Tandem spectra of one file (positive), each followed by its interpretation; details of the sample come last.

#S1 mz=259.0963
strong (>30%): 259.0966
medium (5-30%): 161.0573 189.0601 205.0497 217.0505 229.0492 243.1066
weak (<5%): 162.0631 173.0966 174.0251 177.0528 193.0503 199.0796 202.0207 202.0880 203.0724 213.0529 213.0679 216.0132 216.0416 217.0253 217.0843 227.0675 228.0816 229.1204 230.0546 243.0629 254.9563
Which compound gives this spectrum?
Ion formula C15H15O4+; adduct and structure open. Retention time: 0.5 min.

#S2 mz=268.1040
strong (>30%): 136.0607 268.1027 [C10H14N5O4+ precursor]
medium (5-30%): 85.0286 [C4H5O2+ loss of C6H9N5O2] 137.0647 145.0465 163.0642
weak (<5%): 97.0276 97.0647 105.0537 115.0391 127.0366 133.0510 134.9412 146.0529 163.0395 171.9742 190.0605 223.0372 234.9733 235.0147 241.0697 247.0546
What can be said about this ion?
C10H14N5O4+; most likely C10H13N5O4 as [M+H]+. No structure assigned. This scan alone may not settle the call. Retention time: 0.5 min.
Chance of each structure for C10H13N5O4 [M+H]+: 18% Adenosine, Nc1ncnc2c1ncn2C1OC(CO)C(O)C1O; 82% other

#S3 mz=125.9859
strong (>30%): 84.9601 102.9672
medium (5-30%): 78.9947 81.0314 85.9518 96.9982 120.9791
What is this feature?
Reads as calcium adduct ion (CaC3H4NO2+). Retention time: 0.5 min.

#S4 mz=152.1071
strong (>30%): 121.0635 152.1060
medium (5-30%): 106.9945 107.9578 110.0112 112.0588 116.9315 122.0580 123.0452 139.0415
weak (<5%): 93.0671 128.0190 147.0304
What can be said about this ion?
Ion formula C9H14NO+; adduct and structure open. This scan alone may not settle the call. Retention time: 0.5 min.

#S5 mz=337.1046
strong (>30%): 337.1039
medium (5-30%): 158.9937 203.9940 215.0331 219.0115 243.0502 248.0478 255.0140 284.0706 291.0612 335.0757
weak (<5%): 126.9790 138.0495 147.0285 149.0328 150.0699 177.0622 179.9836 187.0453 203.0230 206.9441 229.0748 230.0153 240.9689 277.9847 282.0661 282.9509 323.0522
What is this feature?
Tentative composition C18H18NaO5+. This ion alone may not settle the call. Retention time: 0.5 min.

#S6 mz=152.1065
strong (>30%): 121.0648 [C8H9O+ loss of CH5N] 152.1069 [C9H14NO+ precursor]
medium (5-30%): 110.0370 122.0680 128.0181
weak (<5%): 89.0586 121.0421 124.0864 124.9984 130.0235 146.0281
Annotation?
Ion formula C9H14NO+; adduct and structure open. This scan alone may not settle the call. Retention time: 0.5 min.

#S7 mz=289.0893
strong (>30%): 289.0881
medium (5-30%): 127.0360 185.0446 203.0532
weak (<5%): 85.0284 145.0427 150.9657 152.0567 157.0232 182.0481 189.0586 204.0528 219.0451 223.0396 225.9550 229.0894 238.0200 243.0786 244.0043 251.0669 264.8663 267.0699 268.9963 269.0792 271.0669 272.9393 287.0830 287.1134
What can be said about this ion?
Tentative composition C10H18NaO8+. Retention time: 0.6 min.

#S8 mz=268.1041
strong (>30%): 85.0289 [C4H5O2+ loss of C6H9N5O2] 136.0616 [C5H6N5+ loss of C5H8O4] 145.0496 268.1044 [C10H14N5O4+ precursor]
medium (5-30%): 91.0389 [C3H7O3+ loss of C7H7N5O] 97.0301 115.0443 163.0582 226.9913 248.9803
weak (<5%): 96.9894 97.0139 121.9677 127.0368 136.0315 137.0651 184.9456 186.9772 210.9674 224.0278 227.1416 229.0955 240.2799 240.9998 245.0287 245.9904 249.0453 265.9082
What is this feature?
Tentatively Adenosine, Nc1ncnc2c1ncn2C1OC(CO)C(O)C1O or a related isomer (C10H13N5O4, [M+H]+). Retention time: 0.6 min.
Chance of each structure for C10H13N5O4 [M+H]+: 49% Adenosine, Nc1ncnc2c1ncn2C1OC(CO)C(O)C1O; 51% other

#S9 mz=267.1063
strong (>30%): 85.0285 [C4H5O2+ loss of C6H14O6] 136.0611 145.0483 [C6H9O4+ loss of C4H10O4]
medium (5-30%): 77.0233 [C2H5O3+ loss of C8H14O5] 87.0433 [C4H7O2+ loss of C6H12O6] 91.0424 97.0276 [C5H5O2+ loss of C5H14O6] 105.0558 109.0252 124.9948 127.0174 127.0382 [C6H7O3+ loss of C4H12O5] 137.0641 145.0277 [C9H5O2+ loss of CH14O6] 156.0076 163.0587 [C6H11O5+ loss of C4H8O3] 176.0419 180.0293 180.9574 181.0801 205.8832 211.0787 221.1494 229.0908 [C7H17O8+ loss of C3H2] 249.0417 256.9111 260.1203 267.1064 [C10H19O8+ precursor]
Annotation?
Ion formula C10H19O8+; adduct and structure open. This scan alone may not settle the call. Retention time: 0.6 min.

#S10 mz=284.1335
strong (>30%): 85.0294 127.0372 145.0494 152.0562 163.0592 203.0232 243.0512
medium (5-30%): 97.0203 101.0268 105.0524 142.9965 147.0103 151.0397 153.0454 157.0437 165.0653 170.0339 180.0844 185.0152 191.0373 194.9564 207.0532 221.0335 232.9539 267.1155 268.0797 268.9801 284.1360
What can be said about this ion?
Tentative composition C10H22NO8+. This scan alone may not settle the call. Retention time: 0.6 min.

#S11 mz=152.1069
strong (>30%): 121.0647 [C8H9O+ loss of CH5N] 152.1063 [C9H14NO+ precursor]
medium (5-30%): 91.0587 122.0671
weak (<5%): 94.0756 128.0145 129.9794 131.0265 134.9372
Best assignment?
Ion formula C9H14NO+; adduct and structure open. This scan alone may not settle the call. Retention time: 0.6 min.

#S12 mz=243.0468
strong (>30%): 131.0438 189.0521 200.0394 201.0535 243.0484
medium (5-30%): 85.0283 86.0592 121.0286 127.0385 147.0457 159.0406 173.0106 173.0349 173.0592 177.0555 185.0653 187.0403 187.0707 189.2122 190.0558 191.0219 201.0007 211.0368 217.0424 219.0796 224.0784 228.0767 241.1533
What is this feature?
Tentative composition C8H12NaO7+. Possibly formed in the source. Retention time: 0.6 min.

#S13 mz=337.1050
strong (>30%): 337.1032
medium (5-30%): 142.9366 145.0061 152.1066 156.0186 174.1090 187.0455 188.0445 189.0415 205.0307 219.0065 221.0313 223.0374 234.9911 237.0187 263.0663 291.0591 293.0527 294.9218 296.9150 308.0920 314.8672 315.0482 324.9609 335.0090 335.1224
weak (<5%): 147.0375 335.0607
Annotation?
Tentative composition C18H18NaO5+. This ion alone may not settle the call. Retention time: 0.6 min.

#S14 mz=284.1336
strong (>30%): 145.0498 [C6H9O4+ loss of C4H13NO4] 152.0564 163.0592 [C6H11O5+ loss of C4H11NO3] 267.1060 [C10H19O8+ loss of NH3]
medium (5-30%): 85.0279 [C4H5O2+ loss of C6H17NO6] 91.0390 [C3H7O3+ loss of C7H15NO5] 97.0298 101.0222 [C4H5O3+ loss of C6H17NO5] 105.0554 123.0648 [C4H11O4+ loss of C6H11NO4] 127.0388 [C6H7O3+ loss of C4H15NO5] 135.0277 [C4H7O5+ loss of C6H15NO3] 143.0003 146.0529 164.0650 180.0851 185.0076 196.9981 203.0191 221.0353 226.0033 231.0810 240.2762 243.0443 263.0439 268.1144 284.1353 [C10H22NO8+ precursor]
weak (<5%): 152.0115
Annotation?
Tentative composition C10H22NO8+. This scan alone may not settle the call. Retention time: 0.6 min.

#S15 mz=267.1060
strong (>30%): 85.0274 [C4H5O2+ loss of C6H14O6] 127.0395 [C6H7O3+ loss of C4H12O5] 145.0496 [C6H9O4+ loss of C4H10O4] 163.0576
medium (5-30%): 87.0430 [C4H7O2+ loss of C6H12O6] 91.0401 97.0286 [C5H5O2+ loss of C5H14O6] 109.0296 123.0639 [C4H11O4+ loss of C6H8O4] 128.0382 129.0021 [CH5O7+ loss of C9H14O] 136.0604 137.0468 146.0479 153.0377 160.9172 171.8330 174.9773 177.0105 188.0271 193.0499 201.0364 215.0322 216.9787 242.0398 242.0650 255.0372 259.0959
Identity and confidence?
Ion formula C10H19O8+; adduct and structure open. This scan alone may not settle the call. Retention time: 0.6 min.

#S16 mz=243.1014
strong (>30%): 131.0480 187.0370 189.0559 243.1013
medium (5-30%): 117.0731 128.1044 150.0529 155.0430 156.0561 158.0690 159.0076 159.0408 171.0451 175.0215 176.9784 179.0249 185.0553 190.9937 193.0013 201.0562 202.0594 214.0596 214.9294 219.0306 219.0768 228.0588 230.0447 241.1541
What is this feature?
Ion formula C15H15O3+; adduct and structure open. Retention time: 0.6 min.

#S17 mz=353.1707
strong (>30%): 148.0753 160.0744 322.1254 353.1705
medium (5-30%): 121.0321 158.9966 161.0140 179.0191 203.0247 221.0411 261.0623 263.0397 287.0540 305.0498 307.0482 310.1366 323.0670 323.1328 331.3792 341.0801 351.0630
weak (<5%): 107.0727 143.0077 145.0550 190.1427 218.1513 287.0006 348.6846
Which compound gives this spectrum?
Ion formula C17H25N2O6+; adduct and structure open. This scan alone may not settle the call. Retention time: 0.6 min.

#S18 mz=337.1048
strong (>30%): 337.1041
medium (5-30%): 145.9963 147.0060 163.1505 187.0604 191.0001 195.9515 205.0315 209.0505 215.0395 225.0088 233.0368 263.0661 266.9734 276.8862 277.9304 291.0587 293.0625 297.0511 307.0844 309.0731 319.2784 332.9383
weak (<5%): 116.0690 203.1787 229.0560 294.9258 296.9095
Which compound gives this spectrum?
Tentative composition C18H18NaO5+. This ion alone may not settle the call. Retention time: 0.6 min.

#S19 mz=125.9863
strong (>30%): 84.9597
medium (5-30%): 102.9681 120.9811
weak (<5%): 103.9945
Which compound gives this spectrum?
Reads as calcium adduct ion (CaC3H4NO2+). Retention time: 0.6 min.

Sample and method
Sample origin: Citrus sinensis
MS platform: maXis 4G
Preparation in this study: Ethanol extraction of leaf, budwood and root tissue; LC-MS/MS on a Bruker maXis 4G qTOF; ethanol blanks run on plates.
Sample metadata: extract: ethanol; material: Leaf; disease rating: 3.5; strain: Parson Brown scion; setting: orchard grove; health: Sick; genotype: rootstock Sour Orange
Data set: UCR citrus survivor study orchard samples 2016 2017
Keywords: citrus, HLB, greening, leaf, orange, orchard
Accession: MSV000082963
